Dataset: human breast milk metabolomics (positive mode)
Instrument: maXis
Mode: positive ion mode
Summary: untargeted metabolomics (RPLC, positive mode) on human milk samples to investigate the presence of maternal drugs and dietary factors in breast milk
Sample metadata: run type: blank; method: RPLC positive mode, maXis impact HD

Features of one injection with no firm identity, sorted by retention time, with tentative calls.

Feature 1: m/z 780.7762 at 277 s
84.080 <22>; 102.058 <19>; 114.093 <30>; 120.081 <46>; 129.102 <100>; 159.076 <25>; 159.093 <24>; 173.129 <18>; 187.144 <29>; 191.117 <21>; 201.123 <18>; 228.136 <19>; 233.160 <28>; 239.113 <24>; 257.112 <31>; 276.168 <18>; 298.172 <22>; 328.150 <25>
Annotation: Low-mass fragments fit 114.093 C6H12NO+, 84.080 C5H10N+.

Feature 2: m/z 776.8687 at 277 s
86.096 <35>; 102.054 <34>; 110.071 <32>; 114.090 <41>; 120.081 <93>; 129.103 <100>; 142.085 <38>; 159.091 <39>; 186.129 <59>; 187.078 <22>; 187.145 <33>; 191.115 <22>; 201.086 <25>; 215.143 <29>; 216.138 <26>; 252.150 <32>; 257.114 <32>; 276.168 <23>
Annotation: Low-mass fragments fit 102.054 C4H8NO2+, 86.096 C5H12N+.

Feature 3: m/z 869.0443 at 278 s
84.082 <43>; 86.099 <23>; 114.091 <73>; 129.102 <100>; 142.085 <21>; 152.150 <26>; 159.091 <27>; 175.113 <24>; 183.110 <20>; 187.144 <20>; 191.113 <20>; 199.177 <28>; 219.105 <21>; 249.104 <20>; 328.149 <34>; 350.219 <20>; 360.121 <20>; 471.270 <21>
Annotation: Low-mass fragments fit 84.082 C5H10N+.

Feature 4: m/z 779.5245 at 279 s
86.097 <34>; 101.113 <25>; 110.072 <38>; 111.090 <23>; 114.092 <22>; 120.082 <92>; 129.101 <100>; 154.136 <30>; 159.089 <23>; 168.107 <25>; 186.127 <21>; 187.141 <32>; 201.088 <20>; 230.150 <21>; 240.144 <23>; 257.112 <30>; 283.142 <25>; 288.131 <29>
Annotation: Low-mass fragments fit 120.082 C8H10N+, 86.097 C5H12N+.

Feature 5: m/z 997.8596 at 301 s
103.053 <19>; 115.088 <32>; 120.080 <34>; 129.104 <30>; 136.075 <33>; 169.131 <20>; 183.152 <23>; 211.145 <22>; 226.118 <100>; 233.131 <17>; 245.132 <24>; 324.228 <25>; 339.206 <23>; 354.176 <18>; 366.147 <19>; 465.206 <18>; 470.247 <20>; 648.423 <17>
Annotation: Low-mass fragments fit 129.104 C6H13N2O+, 115.088 C5H11N2O+.

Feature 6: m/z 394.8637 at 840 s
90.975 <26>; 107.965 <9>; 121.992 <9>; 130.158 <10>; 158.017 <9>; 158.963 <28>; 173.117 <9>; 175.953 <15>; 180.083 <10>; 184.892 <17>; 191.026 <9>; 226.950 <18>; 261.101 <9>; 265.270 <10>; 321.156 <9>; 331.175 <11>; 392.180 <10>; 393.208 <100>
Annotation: Low-mass fragments fit 130.158 C8H20N+.
